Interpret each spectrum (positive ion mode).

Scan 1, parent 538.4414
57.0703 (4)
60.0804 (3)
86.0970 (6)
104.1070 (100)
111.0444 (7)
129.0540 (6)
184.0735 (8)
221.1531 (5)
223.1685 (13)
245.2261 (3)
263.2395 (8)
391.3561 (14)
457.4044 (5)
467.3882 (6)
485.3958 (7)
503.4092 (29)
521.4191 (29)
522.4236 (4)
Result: By mass alone: 111.0444 C6H7O2+, 104.1070 C5H14NO+, 86.0970 C5H12N+. Commonly read as 104.1070 (choline), though other structures fit.

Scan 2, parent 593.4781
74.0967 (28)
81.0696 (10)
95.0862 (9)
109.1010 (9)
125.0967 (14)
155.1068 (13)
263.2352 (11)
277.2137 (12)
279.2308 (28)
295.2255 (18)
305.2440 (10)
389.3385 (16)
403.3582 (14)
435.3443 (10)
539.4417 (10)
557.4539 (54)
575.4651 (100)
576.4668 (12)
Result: Neutral losses: H2O to 575.4651, 2 H2O to 557.4539. By mass alone: 155.1068 C9H15O2+, 109.1010 C8H13+, 81.0696 C6H9+, 74.0967 C4H12N+.

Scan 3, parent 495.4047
57.0702 (25) = C4H9+
81.0697 (24) = C6H9+
83.0856 (30) = C6H11+
85.0279 (22) = C4H5O2+
95.0855 (20) = C7H11+
97.1015 (46) = C7H13+
109.1023 (18)
111.1181 (29)
165.1255 (22)
195.1368 (21) = C12H19O2+
317.2468 (40)
335.2559 (18) = C21H35O3+
417.3729 (38) = C28H49O2+ (loss of C2H6O3)
423.3613 (22) = C30H47O+ (loss of H8O4)
431.3844 (39)
441.3733 (100) = C30H49O2+ (loss of 3 H2O)
459.3795 (60)
477.3915 (53) = C30H53O4+ (loss of H2O)
Result: Ion formula probably C30H55O5+. Confidence 0.86.

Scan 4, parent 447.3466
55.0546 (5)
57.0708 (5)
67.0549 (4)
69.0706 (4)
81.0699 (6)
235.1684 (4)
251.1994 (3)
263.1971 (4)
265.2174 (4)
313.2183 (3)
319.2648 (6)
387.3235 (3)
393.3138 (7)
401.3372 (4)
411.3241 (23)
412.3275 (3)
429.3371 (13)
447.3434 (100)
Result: Neutral losses: 2 H2O to 411.3241, 3 H2O to 393.3138, C2H4O2 to 387.3235. By mass alone: 81.0699 C6H9+, 55.0546 C4H7+.

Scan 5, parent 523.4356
95.0830 (10)
99.0445 (9) = C5H7O2+
104.1092 (9)
109.1007 (10) = C8H13+
111.0450 (14)
121.1003 (6) = C9H13+
131.0843 (10) = C10H11+
135.1154 (8)
163.1100 (6)
184.0717 (14) = C9H12O4+•
237.2201 (8) = C16H29O+
251.1971 (12)
279.2333 (7)
469.4027 (33) = C32H53O2+ (loss of 3 H2O)
487.4117 (29) = C32H55O3+ (loss of 2 H2O)
505.4238 (100) = C32H57O4+ (loss of H2O)
506.4262 (14)
523.4307 (15) = precursor
Result: Ion formula probably C32H59O5+. Confidence 0.89.

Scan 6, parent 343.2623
67.0548 (23) = C5H7+
81.0698 (26) = C6H9+
93.0697 (34) = C7H9+
95.0856 (35) = C7H11+
109.1012 (34) = C8H13+
119.0854 (24) = C9H11+
121.1007 (38) = C9H13+
131.0861 (39) = C10H11+
135.1171 (22) = C10H15+
145.1009 (36) = C11H13+
147.1148 (29)
159.1156 (24) = C12H15+
161.1335 (24)
175.1476 (40) = C13H19+
215.1805 (24)
293.2255 (28) = C22H29+ (loss of CH6O2)
311.2357 (39) = C22H31O+ (loss of CH4O)
343.2629 (100) = precursor
Result: A weak lead: FA 22:6 methyl ester, C23H34O2, [M+H]+. Confidence 0.54.

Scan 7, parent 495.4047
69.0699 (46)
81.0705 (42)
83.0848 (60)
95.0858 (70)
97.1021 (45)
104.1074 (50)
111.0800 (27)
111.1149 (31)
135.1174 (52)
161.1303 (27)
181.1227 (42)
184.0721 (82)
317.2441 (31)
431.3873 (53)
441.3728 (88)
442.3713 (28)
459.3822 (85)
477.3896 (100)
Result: Neutral losses: 2 H2O to 459.3822, 3 H2O to 441.3728, CH2O2 + H2O to 431.3873. By mass alone: 104.1074 C5H14NO+, 95.0858 C7H11+, 83.0848 C6H11+, 81.0705 C6H9+, 69.0699 C5H9+. Commonly read as 104.1074 (choline), though other structures fit.

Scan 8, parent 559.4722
67.0548 (2) = C5H7+
81.0696 (3) = C6H9+
95.0854 (18) = C7H11+
97.1000 (3) = C7H13+
104.1066 (7)
109.1010 (4) = C8H13+
121.1007 (3) = C9H13+
163.1497 (3)
191.1769 (3)
241.1926 (2)
263.1590 (2)
333.2756 (3)
389.3368 (2)
417.3708 (3) = C28H49O2+
501.3300 (3)
523.4488 (3) = C36H59O2+ (loss of 2 H2O)
541.4586 (6) = C36H61O3+ (loss of H2O)
559.4693 (100) = precursor
Result: Ion formula probably C36H63O4+. Confidence 0.56.

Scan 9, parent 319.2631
67.0547 (57) = C5H7+
81.0697 (93) = C6H9+
93.0692 (71) = C7H9+
95.0854 (94) = C7H11+
107.0855 (58) = C8H11+
109.1013 (34) = C8H13+
119.0849 (54) = C9H11+
121.1013 (97) = C9H13+
133.1006 (63) = C10H13+
135.1166 (57) = C10H15+
147.1158 (49) = C11H15+
149.1324 (37) = C11H17+
175.1472 (42) = C13H19+
203.1785 (44) = C15H23+
245.2247 (37) = C18H29+ (loss of C3H6O2)
269.2249 (46) = C20H29+ (loss of CH6O2)
287.2350 (53) = C20H31O+ (loss of CH4O)
319.2622 (100) = precursor
Result: A weak lead: FA 20:3;O methyl ester, C21H36O3, [M+H-H2O]+. Confidence 0.73.

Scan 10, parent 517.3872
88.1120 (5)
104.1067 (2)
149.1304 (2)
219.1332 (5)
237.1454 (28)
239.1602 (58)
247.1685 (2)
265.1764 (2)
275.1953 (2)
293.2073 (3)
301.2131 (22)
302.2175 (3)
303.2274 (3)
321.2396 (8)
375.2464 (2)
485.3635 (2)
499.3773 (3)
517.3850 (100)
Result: By mass alone: 88.1120 C5H14N+.

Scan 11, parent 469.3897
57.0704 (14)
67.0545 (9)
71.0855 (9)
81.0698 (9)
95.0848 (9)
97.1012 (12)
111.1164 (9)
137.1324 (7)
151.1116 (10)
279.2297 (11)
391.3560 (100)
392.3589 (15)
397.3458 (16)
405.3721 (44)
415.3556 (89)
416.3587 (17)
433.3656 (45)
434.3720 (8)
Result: Neutral losses: 3 H2O to 415.3556, CH2O2 + H2O to 405.3721. Formula candidates: C28H53O5+ (score 0.79, explains 80%). The first would be C28H52O5 as [M+H]+. If C28H53O5+: main product ions: 433.3656 C28H49O3+, 415.3556 C28H47O2+, 405.3721 C27H49O2+, 397.3458 C28H45O+, 391.3560 C26H47O2+, 151.1116 C10H15O+, 137.1324 C10H17+, 111.1164 C8H15+, 97.1012 C7H13+, 95.0848 C7H11+, 81.0698 C6H9+, 71.0855 C5H11+, 67.0545 C5H7+, 57.0704 C4H9+.

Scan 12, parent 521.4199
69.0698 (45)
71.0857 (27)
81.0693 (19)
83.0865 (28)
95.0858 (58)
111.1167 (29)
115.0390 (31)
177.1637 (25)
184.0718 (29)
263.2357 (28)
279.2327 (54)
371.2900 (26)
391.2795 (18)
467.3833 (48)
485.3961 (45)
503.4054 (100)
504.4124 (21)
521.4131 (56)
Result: Neutral losses: 2 H2O to 485.3961. By mass alone: 115.0390 C5H7O3+, 111.1167 C8H15+, 95.0858 C7H11+, 81.0693 C6H9+, 71.0857 C5H11+, 69.0698 C5H9+.

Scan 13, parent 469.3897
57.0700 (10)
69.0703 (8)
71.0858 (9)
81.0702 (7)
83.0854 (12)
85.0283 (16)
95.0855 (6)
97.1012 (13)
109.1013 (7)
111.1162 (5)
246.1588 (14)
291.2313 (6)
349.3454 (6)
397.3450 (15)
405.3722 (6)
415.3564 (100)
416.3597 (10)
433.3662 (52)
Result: Neutral losses: 2 H2O to 433.3662, 3 H2O to 415.3564. Formula candidates: C28H53O5+ (score 0.82, explains 83%). The first would be C28H52O5 as [M+H]+. If C28H53O5+: fragments: 433.3662 C28H49O3+, 415.3564 C28H47O2+, 405.3722 C27H49O2+, 397.3450 C28H45O+, 349.3454 C24H45O+, 111.1162 C8H15+, 109.1013 C8H13+, 97.1012 C7H13+, 95.0855 C7H11+, 85.0283 C4H5O2+, 83.0854 C6H11+, 81.0702 C6H9+, 71.0858 C5H11+, 69.0703 C5H9+, 57.0700 C4H9+.

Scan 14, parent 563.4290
46.0656 (2)
247.1665 (2)
281.1711 (2)
283.1873 (24) = C14H28NaO4+
339.2494 (61) = C18H36NaO4+
340.2526 (6)
563.4264 (100) = precursor
Result: Ion formula probably C32H60NaO6+. Confidence 0.67.

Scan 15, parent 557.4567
81.0705 (2) = C6H9+
95.0863 (11) = C7H11+
109.1007 (3) = C8H13+
121.1003 (2) = C9H13+
231.2107 (2) = C17H27+
245.2279 (4)
279.2281 (3)
307.2601 (3)
387.3224 (2)
425.3403 (2) = C29H45O2+
459.3450 (2) = C29H47O4+ (loss of C7H14)
461.3630 (6) = C29H49O4+ (loss of C7H12)
463.3724 (3)
473.3560 (2)
521.4321 (3) = C36H57O2+ (loss of 2 H2O)
522.4258 (2)
539.4439 (9) = C36H59O3+ (loss of H2O)
557.4548 (100) = precursor
Result: Ion formula probably C36H61O4+. Confidence 0.79.

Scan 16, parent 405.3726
57.0711 (11)
67.0546 (26) = C5H7+
69.0697 (8) = C5H9+
81.0700 (41) = C6H9+
83.0854 (19) = C6H11+
95.0854 (45) = C7H11+
97.1014 (18) = C7H13+
107.0857 (6) = C8H11+
109.1020 (22)
123.1164 (16) = C9H15+
137.0947 (7)
151.1474 (7) = C11H19+
179.1773 (8)
263.2723 (11) = C19H35+
293.2469 (11) = C19H33O2+
307.2618 (12) = C20H35O2+ (loss of C7H14)
321.2758 (7)
405.3715 (100) = precursor
Result: Ion C27H49O2+, likely [M+H]+ of C27H48O2; structure open. Confidence 0.87.

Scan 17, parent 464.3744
81.0696 (7) = C6H9+
93.0693 (17) = C7H9+
95.0843 (8)
107.0843 (14)
109.1015 (9) = C8H13+
131.0850 (8) = C10H11+
135.0796 (20) = C9H11O+
145.1020 (6)
149.0948 (16) = C10H13O+
153.0907 (14) = C9H13O2+
163.1477 (33) = C12H19+
167.1054 (19) = C10H15O2+
181.1205 (7)
187.1471 (31) = C14H19+
205.1572 (55) = C14H21O+
223.1681 (100) = C14H23O2+
411.3248 (11) = C28H43O2+ (loss of 2 H2O + NH3)
447.3444 (13) = C28H47O4+ (loss of NH3)
Result: Ion formula probably C28H50NO4+. Confidence 0.50.

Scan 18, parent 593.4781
95.0849 (16) = C7H11+
100.1117 (18)
121.1010 (15) = C9H13+
184.0731 (22) = C9H12O4+•
185.1193 (23)
277.2142 (17) = C18H29O2+
279.2298 (54)
295.2238 (15)
305.2466 (20) = C20H33O2+
389.3387 (17) = C26H45O2+
391.3559 (21) = C26H47O2+
403.3552 (36) = C27H47O2+
461.3624 (14) = C29H49O4+
475.3745 (14)
539.4439 (19) = C36H59O3+ (loss of 3 H2O)
557.4543 (100) = C36H61O4+ (loss of 2 H2O)
558.4589 (13)
575.4653 (65) = C36H63O5+ (loss of H2O)
Result: Ion formula probably C36H65O6+. Confidence 0.86.

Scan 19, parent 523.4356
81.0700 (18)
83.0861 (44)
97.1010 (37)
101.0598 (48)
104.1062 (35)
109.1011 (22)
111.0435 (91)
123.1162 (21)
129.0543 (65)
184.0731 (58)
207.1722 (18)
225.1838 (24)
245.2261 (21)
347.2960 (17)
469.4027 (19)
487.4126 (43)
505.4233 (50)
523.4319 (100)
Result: Neutral losses: H2O to 505.4233, 2 H2O to 487.4126, 3 H2O to 469.4027. By mass alone: 129.0543 C6H9O3+, 123.1162 C9H15+, 109.1011 C8H13+, 104.1062 C5H14NO+, 101.0598 C5H9O2+, 97.1010 C7H13+, 83.0861 C6H11+, 81.0700 C6H9+. Commonly read as 104.1062 (choline), though other structures fit.

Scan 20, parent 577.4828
67.0545 (6) = C5H7+
83.0851 (10) = C6H11+
95.0863 (7) = C7H11+
97.0646 (7) = C6H9O+
121.0992 (10)
123.1161 (13) = C9H15+
139.1112 (6) = C9H15O+
147.1173 (29) = C11H15+
165.1256 (28)
183.1379 (8) = C11H19O2+
211.1319 (6) = C12H19O3+
279.2313 (24) = C18H31O2+
349.3436 (7)
401.3442 (6)
523.4491 (6) = C36H59O2+ (loss of 3 H2O)
541.4563 (17)
559.4686 (43) = C36H63O4+ (loss of H2O)
577.4792 (100) = precursor
Result: Ion formula probably C36H65O5+. Confidence 0.65.

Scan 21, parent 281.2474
43.0553 (32)
55.0550 (48) = C4H7+
57.0708 (100)
67.0547 (35) = C5H7+
69.0705 (80) = C5H9+
71.0863 (62) = C5H11+
81.0704 (57) = C6H9+
83.0862 (51) = C6H11+
85.1012 (20) = C6H13+
93.0698 (19) = C7H9+
95.0859 (54) = C7H11+
97.1016 (48) = C7H13+
109.1015 (38) = C8H13+
111.1176 (10)
119.0860 (15) = C9H11+
123.1171 (18) = C9H15+
133.1013 (19) = C10H13+
147.1165 (12) = C11H15+
Result: Composition C18H33O2+; not identified further. Class: Fatty Acyls. Confidence 1.00.
Candidates for C18H34O3 [M+H-H2O]+, with the chance of each: 10-Oxooctadecanoic acid, CCCCCCCCC(=O)CCCCCCCCC(=O)O (0.30); FA 18:1+1O, CCCCCCCCC1OC1CCCCCCCC(=O)O (0.03); none of these (0.67)

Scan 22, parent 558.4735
57.0700 (3)
71.0862 (3)
81.0694 (5) = C6H9+
83.0853 (8) = C6H11+
97.1011 (11) = C7H13+
109.1014 (4)
111.1169 (8) = C8H15+
123.1165 (3)
125.1323 (5) = C9H17+
155.1422 (4) = C10H19O+
165.1273 (3)
179.1423 (4) = C12H19O+
207.1728 (3)
245.2256 (12) = C18H29+
263.2356 (26) = C18H31O+
281.2466 (100) = C18H33O2+
282.2507 (7)
299.2557 (3)
Result: Ion C32H64NO6+, likely [M+NH4]+ of C32H60O6; structure open. Confidence 0.78.

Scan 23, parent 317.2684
43.0179 (22) = C2H3O+
43.0548 (29) = C3H7+
55.0554 (22)
57.0702 (81) = C4H9+
69.0698 (100) = C5H9+
71.0859 (58) = C5H11+
81.0693 (73) = C6H9+
83.0855 (56) = C6H11+
95.0854 (35) = C7H11+
97.0642 (28) = C6H9O+
97.1012 (56) = C7H13+
107.0836 (19)
109.1015 (42) = C8H13+
123.1163 (21) = C9H15+
133.1010 (20) = C10H13+
135.1153 (23)
141.1266 (28) = C9H17O+
147.1167 (25) = C11H15+
Result: Likely 9,10-Dihydroxystearic acid, CCCCCCCCC(O)C(O)CCCCCCCC(=O)O or a close isomer (C18H36O4, [M+H]+). Class: Fatty Acyls. Confidence 0.79.

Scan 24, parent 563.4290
104.1069 (8)
105.1098 (1)
184.0723 (1)
247.1662 (1) = C14H24NaO2+
283.1871 (10) = C14H28NaO4+
284.1893 (1)
339.2496 (15) = C18H36NaO4+
340.2492 (1)
563.4270 (100) = precursor
Result: Ion formula probably C32H60NaO6+. Confidence 0.67.

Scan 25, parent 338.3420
43.0546 (30) = C3H7+
55.0545 (27) = C4H7+
57.0700 (88) = C4H9+
69.0701 (85) = C5H9+
71.0857 (54) = C5H11+
81.0699 (49) = C6H9+
83.0856 (100) = C6H11+
85.1011 (38) = C6H13+
95.0854 (44) = C7H11+
97.1009 (94) = C7H13+
100.0755 (29) = C5H10NO+
109.1009 (29) = C8H13+
111.1162 (36) = C8H15+
114.0911 (33) = C6H12NO+
121.1010 (30) = C9H13+
135.1163 (33) = C10H15+
149.1322 (28) = C11H17+
338.3398 (32) = precursor
Result: Ion C22H44NO+, likely [M+H]+ of C22H43NO; structure open. Class: Fatty Acyls. Confidence 0.94.

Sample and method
Source: Homo sapiens
Acquired on: 6545 Q-TOF LC/MS
Project: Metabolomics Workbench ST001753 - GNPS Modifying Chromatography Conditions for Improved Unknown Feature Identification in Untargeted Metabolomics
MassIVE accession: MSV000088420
